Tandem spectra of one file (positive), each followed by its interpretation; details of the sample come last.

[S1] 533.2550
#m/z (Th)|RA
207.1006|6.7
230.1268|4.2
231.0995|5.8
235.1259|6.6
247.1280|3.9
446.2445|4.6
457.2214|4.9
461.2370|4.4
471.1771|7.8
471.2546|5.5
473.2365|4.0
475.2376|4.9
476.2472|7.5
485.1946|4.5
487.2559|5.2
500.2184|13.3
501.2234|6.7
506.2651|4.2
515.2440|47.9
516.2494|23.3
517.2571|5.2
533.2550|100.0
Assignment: Ion formula probably C33H33N4O3+. Estimated probability 0.53. Eluted at 520 s.
Peaks: 207.1006 = C12H15O3+; 231.0995 = C12H13N3O2+•; 457.2214 = C27H29N4O3+ (C6H4 lost); 471.2546 = C32H31N4+ (CH2O3 lost); 473.2365 = C31H29N4O+ (C2H4O2 lost); 475.2376 = C32H31N2O2+ (CH2N2O lost); 476.2472 = C32H32N2O2+•; 485.1946 = C31H25N4O2+ (C2H8O lost); 500.2184 = C32H28N4O2+•; 515.2440 = C33H31N4O2+ (H2O lost); 533.2550 = precursor

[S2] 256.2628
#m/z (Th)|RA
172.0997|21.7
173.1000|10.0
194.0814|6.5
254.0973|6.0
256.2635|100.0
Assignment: Ion formula probably C16H34NO+. Eluted at 461 s.

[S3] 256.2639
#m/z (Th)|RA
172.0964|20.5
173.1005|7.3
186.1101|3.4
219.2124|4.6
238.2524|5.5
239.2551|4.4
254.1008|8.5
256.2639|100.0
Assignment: Ion formula probably C16H34NO+. Eluted at 546 s.

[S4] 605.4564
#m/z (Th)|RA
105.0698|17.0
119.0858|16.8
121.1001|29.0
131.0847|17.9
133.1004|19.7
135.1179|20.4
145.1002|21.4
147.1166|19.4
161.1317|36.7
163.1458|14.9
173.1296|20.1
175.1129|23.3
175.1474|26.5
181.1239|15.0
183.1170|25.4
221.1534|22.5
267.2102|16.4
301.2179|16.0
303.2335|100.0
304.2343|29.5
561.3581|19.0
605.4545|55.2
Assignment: Ion formula probably C40H61O4+. Estimated probability 0.79. Eluted at 445 s.
Peaks: 105.0698 = C8H9+; 119.0858 = C9H11+; 121.1001 = C9H13+; 131.0847 = C10H11+; 133.1004 = C10H13+; 135.1179 = C10H15+; 145.1002 = C11H13+; 147.1166 = C11H15+; 161.1317 = C12H17+; 175.1474 = C13H19+; 183.1170 = C14H15+; 221.1534 = C14H21O2+; 267.2102 = C20H27+; 301.2179 = C20H29O2+; 303.2335 = C20H31O2+; 605.4545 = precursor

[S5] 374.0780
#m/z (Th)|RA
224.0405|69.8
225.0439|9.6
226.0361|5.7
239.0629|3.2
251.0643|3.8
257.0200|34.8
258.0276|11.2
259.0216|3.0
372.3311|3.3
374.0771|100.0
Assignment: Ion C21H16N3S2+, likely [M+H]+ of C21H15N3S2; structure open. Estimated probability 0.79. Eluted at 457 s.
Peaks: 224.0405 = C13H8N2S+•; 239.0629 = C14H11N2S+ (C7H5NS lost); 251.0643 = C15H11N2S+ (C6H5NS lost); 257.0200 = C13H9N2S2+ (C8H7N lost); 258.0276 = C13H10N2S2+•; 374.0771 = precursor

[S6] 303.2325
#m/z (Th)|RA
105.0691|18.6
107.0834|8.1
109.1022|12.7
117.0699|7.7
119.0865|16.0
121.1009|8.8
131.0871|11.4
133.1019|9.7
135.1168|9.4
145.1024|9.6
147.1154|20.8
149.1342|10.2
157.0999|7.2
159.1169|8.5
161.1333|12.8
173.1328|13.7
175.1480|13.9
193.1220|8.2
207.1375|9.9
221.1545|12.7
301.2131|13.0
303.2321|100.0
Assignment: The ion is C20H31O2+. Estimated probability 1.00. Eluted at 453 s.
Peaks: 105.0691 = C8H9+ (C12H22O2 lost); 109.1022 = C8H13+ (C12H18O2 lost); 117.0699 = C9H9+ (C11H22O2 lost); 119.0865 = C9H11+ (C11H20O2 lost); 121.1009 = C9H13+ (C11H18O2 lost); 133.1019 = C10H13+ (C10H18O2 lost); 135.1168 = C10H15+ (C10H16O2 lost); 159.1169 = C12H15+ (C8H16O2 lost); 161.1333 = C12H17+ (C8H14O2 lost); 173.1328 = C13H17+ (C7H14O2 lost); 175.1480 = C13H19+ (C7H12O2 lost); 193.1220 = C12H17O2+ (C8H14 lost); 207.1375 = C13H19O2+ (C7H12 lost); 221.1545 = C14H21O2+ (C6H10 lost); 303.2321 = precursor

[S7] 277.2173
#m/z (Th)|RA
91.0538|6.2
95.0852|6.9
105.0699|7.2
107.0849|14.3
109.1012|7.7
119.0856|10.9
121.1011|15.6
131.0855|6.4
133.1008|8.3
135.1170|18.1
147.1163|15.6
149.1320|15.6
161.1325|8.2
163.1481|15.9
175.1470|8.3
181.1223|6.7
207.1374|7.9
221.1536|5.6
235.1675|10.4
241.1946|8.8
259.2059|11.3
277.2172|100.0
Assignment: The ion is C18H29O2+. A better scan would help confirm this. Estimated probability 0.98. Eluted at 412 s.
Peaks: 91.0538 = C7H7+ (C11H22O2 lost); 95.0852 = C7H11+ (C11H18O2 lost); 105.0699 = C8H9+ (C10H20O2 lost); 107.0849 = C8H11+ (C10H18O2 lost); 109.1012 = C8H13+ (C10H16O2 lost); 119.0856 = C9H11+ (C9H18O2 lost); 121.1011 = C9H13+ (C9H16O2 lost); 131.0855 = C10H11+ (C8H18O2 lost); 133.1008 = C10H13+ (C8H16O2 lost); 135.1170 = C10H15+ (C8H14O2 lost); 147.1163 = C11H15+ (C7H14O2 lost); 149.1320 = C11H17+ (C7H12O2 lost); 161.1325 = C12H17+ (C6H12O2 lost); 163.1481 = C12H19+ (C6H10O2 lost); 175.1470 = C13H19+ (C5H10O2 lost); 181.1223 = C11H17O2+ (C7H12 lost); 207.1374 = C13H19O2+ (C5H10 lost); 221.1536 = C14H21O2+ (C4H8 lost); 235.1675 = C15H23O2+ (C3H6 lost); 241.1946 = C18H25+ (2 H2O lost); 259.2059 = C18H27O+ (H2O lost); 277.2172 = precursor

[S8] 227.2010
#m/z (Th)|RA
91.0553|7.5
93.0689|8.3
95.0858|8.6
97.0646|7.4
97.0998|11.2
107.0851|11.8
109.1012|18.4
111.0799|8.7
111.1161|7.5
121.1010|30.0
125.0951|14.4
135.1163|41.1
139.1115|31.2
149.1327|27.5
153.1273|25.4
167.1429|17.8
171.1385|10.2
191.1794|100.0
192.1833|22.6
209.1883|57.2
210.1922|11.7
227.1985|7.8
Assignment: [M+H]+ of C14H26O2; a weak lead is delta-Tetradecalactone, CCCCCCCCCC1CCCC(=O)O1 or something close to it. Estimated probability 0.51. Eluted at 394 s.
Peaks: 91.0553 = C7H7+ (C7H20O2 lost); 93.0689 = C7H9+ (C7H18O2 lost); 95.0858 = C7H11+ (C7H16O2 lost); 97.0646 = C6H9O+ (C8H18O lost); 107.0851 = C8H11+ (C6H16O2 lost); 109.1012 = C8H13+ (C6H14O2 lost); 111.0799 = C7H11O+ (C7H16O lost); 111.1161 = C8H15+ (C6H12O2 lost); 121.1010 = C9H13+ (C5H14O2 lost); 125.0951 = C8H13O+ (C6H14O lost); 139.1115 = C9H15O+ (C5H12O lost); 149.1327 = C11H17+ (C3H10O2 lost); 153.1273 = C10H17O+ (C4H10O lost); 167.1429 = C11H19O+ (C3H8O lost); 171.1385 = C10H19O2+ (C4H8 lost); 191.1794 = C14H23+ (2 H2O lost); 227.1985 = precursor
Possible structures for C14H26O2 [M+H]+ (probability): 36% delta-Tetradecalactone, CCCCCCCCCC1CCCC(=O)O1; 7% gamma-Tetradecalactone, CCCCCCCCCCC1CCC(=O)O1; 4% 8-heptyloxocan-2-one, CCCCCCCC1CCCCCC(=O)O1; 53% none of these

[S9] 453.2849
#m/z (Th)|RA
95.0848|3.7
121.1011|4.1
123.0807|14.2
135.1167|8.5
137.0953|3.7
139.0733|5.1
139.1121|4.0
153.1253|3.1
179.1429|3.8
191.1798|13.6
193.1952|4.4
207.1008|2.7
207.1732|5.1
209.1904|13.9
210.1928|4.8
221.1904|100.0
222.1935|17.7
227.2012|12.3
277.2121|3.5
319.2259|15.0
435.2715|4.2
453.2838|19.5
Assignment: Ion formula probably C25H41O7+. Estimated probability 0.51. Eluted at 414 s.
Peaks: 121.1011 = C9H13+; 123.0807 = C8H11O+; 135.1167 = C10H15+; 191.1798 = C14H23+; 193.1952 = C14H25+; 207.1732 = C14H23O+; 209.1904 = C14H25O+; 221.1904 = C15H25O+; 227.2012 = C14H27O2+; 319.2259 = C20H31O3+ (C5H10O4 lost); 435.2715 = C25H39O6+ (H2O lost); 453.2838 = precursor

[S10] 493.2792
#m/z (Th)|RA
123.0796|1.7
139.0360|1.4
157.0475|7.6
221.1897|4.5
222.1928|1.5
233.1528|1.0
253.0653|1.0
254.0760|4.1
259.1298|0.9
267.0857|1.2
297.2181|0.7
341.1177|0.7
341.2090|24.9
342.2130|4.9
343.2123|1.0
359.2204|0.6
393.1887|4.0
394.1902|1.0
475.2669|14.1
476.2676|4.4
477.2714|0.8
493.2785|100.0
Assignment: Ion C25H42NaO8+, likely [M+Na]+ of C25H42O8; structure open. Estimated probability 0.82. Eluted at 415 s.
Peaks: 123.0796 = C8H11O+; 139.0360 = C5H8NaO3+; 157.0475 = C5H10NaO4+; 221.1897 = C15H25O+; 233.1528 = C15H21O2+; 267.0857 = C13H15O6+; 393.1887 = C19H30NaO7+ (C6H12O lost); 475.2669 = C25H40NaO7+ (H2O lost); 493.2785 = precursor
Possible structures for C25H42O8 [M+Na]+ (probability): 16% CCCCCC(O)C=CC1C(=O)CC(O)C1CCCCCCC(=O)OC(CO)COC(C)=O; 13% CCCCCC(O)C=CC1C(=O)CC(O)C1CCCCCCC(=O)OCC(CO)OC(C)=O; 10% CCCCCC(O)C=CC1C(=O)CC(O)C1CCCCCCC(=O)OCC(O)COC(C)=O; 61% none of these

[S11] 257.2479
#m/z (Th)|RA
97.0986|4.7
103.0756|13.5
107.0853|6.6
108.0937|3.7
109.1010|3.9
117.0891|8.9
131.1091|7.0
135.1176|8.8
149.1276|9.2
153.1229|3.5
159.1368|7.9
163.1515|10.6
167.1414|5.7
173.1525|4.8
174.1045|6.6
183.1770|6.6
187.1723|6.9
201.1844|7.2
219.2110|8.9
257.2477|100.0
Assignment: Ion C16H33O2+, likely [M+H]+ of C16H32O2; structure open. Eluted at 521 s.

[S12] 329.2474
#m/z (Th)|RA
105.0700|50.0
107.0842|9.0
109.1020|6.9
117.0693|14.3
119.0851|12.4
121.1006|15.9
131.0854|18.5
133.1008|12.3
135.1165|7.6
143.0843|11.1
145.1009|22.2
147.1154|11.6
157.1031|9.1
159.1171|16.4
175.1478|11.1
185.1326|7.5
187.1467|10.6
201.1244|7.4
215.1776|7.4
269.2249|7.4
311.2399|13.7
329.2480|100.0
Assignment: A weak lead: FA 22:6, C22H32O2, [M+H]+. Estimated probability 0.55. Eluted at 473 s.
Peaks: 105.0700 = C8H9+; 109.1020 = C8H13+; 117.0693 = C9H9+; 119.0851 = C9H11+; 121.1006 = C9H13+; 131.0854 = C10H11+ (C12H22O2 lost); 133.1008 = C10H13+ (C12H20O2 lost); 135.1165 = C10H15+ (C12H18O2 lost); 145.1009 = C11H13+ (C11H20O2 lost); 159.1171 = C12H15+ (C10H18O2 lost); 175.1478 = C13H19+ (C9H14O2 lost); 185.1326 = C14H17+ (C8H16O2 lost); 269.2249 = C20H29+ (C2H4O2 lost); 329.2480 = precursor

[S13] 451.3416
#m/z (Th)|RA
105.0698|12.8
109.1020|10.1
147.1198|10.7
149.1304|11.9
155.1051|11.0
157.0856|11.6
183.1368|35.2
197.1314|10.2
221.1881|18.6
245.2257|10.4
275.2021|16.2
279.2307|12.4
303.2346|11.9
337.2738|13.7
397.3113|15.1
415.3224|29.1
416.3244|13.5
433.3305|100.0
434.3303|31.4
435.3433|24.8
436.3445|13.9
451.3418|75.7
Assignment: The ion is C27H47O5+. A better scan would help confirm this. Estimated probability 0.96. Eluted at 387 s.
Peaks: 105.0698 = C8H9+; 109.1020 = C8H13+; 157.0856 = C8H13O3+; 183.1368 = C11H19O2+; 197.1314 = C15H17+; 245.2257 = C18H29+; 275.2021 = C18H27O2+ (C9H20O3 lost); 279.2307 = C18H31O2+ (C9H16O3 lost); 337.2738 = C21H37O3+ (C6H10O2 lost); 397.3113 = C27H41O2+ (3 H2O lost); 415.3224 = C27H43O3+ (2 H2O lost); 433.3305 = C27H45O4+ (H2O lost); 451.3418 = precursor

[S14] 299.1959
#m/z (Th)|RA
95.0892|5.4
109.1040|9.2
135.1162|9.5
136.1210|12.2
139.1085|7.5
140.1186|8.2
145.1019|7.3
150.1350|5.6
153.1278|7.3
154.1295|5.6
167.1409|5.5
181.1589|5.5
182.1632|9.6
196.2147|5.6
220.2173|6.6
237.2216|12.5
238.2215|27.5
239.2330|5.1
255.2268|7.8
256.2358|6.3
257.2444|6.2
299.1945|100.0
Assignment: Low-mass fragments fit 153.1278 C10H17O+, 135.1162 C10H15+. No formula scored well. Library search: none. Eluted at 467 s.

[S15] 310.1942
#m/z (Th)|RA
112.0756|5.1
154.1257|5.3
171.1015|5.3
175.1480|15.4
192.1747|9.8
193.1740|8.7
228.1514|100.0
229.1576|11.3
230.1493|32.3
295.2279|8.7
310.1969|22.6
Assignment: Likely Janthielamide, CC(C)=CC(=O)NCCC(C)C=CCC(C)C=CC=CCl or a close isomer (C18H28ClNO, [M+H]+). Estimated probability 0.77. Eluted at 382 s.
Peaks: 112.0756 = C6H10NO+ (C12H19Cl lost); 175.1480 = C13H19+ (C5H10ClNO lost); 192.1747 = C13H22N+ (C5H7ClO lost); 228.1514 = C13H23ClN+ (C5H6O lost)
Possible structures for C18H28ClNO [M+H]+ (probability): 77% Janthielamide, CC(C)=CC(=O)NCCC(C)C=CCC(C)C=CC=CCl; 23% none of these

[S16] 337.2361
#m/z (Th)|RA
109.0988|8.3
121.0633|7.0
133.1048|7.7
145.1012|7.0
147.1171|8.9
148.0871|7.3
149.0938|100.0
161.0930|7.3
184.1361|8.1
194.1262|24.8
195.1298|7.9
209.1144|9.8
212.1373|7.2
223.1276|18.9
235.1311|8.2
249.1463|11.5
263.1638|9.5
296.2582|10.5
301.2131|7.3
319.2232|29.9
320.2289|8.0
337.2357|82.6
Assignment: A weak lead: FA 18:1;O2, C18H34O4, [M+Na]+. Estimated probability 0.51. Eluted at 372 s.
Peaks: 121.0633 = C6H10NaO+; 145.1012 = C11H13+ (C7H21NaO4 lost); 147.1171 = C11H15+ (C7H19NaO4 lost); 149.0938 = C8H14NaO+ (C10H20O3 lost); 161.0930 = C9H14NaO+ (C9H20O3 lost); 209.1144 = C10H18NaO3+ (C8H16O lost); 235.1311 = C12H20NaO3+ (C6H14O lost); 249.1463 = C13H22NaO3+ (C5H12O lost); 319.2232 = C18H32NaO3+ (H2O lost); 337.2357 = precursor

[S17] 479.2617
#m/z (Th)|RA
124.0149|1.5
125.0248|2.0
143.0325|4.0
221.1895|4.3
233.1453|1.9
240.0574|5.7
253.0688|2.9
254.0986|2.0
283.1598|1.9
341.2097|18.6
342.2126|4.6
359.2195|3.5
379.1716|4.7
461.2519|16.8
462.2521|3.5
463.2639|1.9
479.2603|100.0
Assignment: Ion C24H40NaO8+, likely [M+Na]+ of C24H40O8; structure open. Estimated probability 0.89. Eluted at 394 s.
Peaks: 143.0325 = C4H8NaO4+; 221.1895 = C15H25O+; 379.1716 = C18H28NaO7+ (C6H12O lost); 461.2519 = C24H38NaO7+ (H2O lost); 479.2603 = precursor

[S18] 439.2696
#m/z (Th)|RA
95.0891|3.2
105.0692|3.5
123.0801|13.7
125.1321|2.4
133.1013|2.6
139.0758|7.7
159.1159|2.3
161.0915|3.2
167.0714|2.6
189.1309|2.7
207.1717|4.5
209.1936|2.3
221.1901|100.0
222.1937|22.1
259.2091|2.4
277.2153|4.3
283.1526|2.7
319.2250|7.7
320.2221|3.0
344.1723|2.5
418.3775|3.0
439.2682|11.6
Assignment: Ion formula probably C24H39O7+. Estimated probability 0.64. Eluted at 394 s.
Peaks: 123.0801 = C8H11O+; 139.0758 = C8H11O2+; 221.1901 = C15H25O+; 277.2153 = C18H29O2+ (C6H10O5 lost); 319.2250 = C20H31O3+ (C4H8O4 lost); 439.2682 = precursor

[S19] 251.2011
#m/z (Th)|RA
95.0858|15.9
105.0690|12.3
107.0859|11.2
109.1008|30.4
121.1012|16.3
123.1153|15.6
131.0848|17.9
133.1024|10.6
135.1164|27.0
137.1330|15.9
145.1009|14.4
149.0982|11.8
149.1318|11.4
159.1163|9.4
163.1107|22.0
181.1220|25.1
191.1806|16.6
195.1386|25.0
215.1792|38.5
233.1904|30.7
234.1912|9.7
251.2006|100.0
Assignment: A weak lead: FA 16:3, C16H26O2, [M+H]+. Estimated probability 0.50. Eluted at 383 s.
Peaks: 95.0858 = C7H11+ (C9H16O2 lost); 105.0690 = C8H9+ (C8H18O2 lost); 107.0859 = C8H11+ (C8H16O2 lost); 109.1008 = C8H13+ (C8H14O2 lost); 121.1012 = C9H13+ (C7H14O2 lost); 131.0848 = C10H11+ (C6H16O2 lost); 135.1164 = C10H15+ (C6H12O2 lost); 137.1330 = C10H17+ (C6H10O2 lost); 149.1318 = C11H17+ (C5H10O2 lost); 163.1107 = C11H15O+ (C5H12O lost); 181.1220 = C11H17O2+ (C5H10 lost); 191.1806 = C14H23+ (C2H4O2 lost); 195.1386 = C12H19O2+ (C4H8 lost); 215.1792 = C16H23+ (2 H2O lost); 233.1904 = C16H25O+ (H2O lost); 251.2006 = precursor

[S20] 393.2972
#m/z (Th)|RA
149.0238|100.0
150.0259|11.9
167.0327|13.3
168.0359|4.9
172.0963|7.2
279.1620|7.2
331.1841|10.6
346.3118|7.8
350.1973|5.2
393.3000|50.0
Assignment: The ion is C22H42NaO4+. This ion alone may not settle the call. Eluted at 598 s.

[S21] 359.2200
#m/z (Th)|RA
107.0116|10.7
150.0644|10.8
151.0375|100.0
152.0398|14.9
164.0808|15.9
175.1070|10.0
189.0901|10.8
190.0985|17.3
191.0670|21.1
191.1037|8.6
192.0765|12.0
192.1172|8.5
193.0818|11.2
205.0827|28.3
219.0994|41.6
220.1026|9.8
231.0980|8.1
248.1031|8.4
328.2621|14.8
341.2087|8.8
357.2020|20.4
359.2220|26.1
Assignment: Ion formula probably C20H32NaO4+. A better scan would help confirm this. Estimated probability 0.85. Eluted at 383 s.
Peaks: 151.0375 = C6H8NaO3+; 189.0901 = C12H13O2+ (C8H19NaO2 lost); 190.0985 = C12H14O2+•; 191.0670 = C9H12NaO3+ (C11H20O lost); 205.0827 = C10H14NaO3+ (C10H18O lost); 219.0994 = C11H16NaO3+ (C9H16O lost); 231.0980 = C12H16NaO3+ (C8H16O lost); 341.2087 = C20H30NaO3+ (H2O lost); 359.2220 = precursor

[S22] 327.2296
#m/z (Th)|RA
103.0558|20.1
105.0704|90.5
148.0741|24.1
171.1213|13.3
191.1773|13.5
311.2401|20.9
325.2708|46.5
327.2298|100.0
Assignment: Ion formula probably C20H32NaO2+. A better scan would help confirm this. Eluted at 482 s.

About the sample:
Organism or sample type: Cyanobacteria
Instrument: maXis
Data set: Cyanobacteria Plate 32 33 34
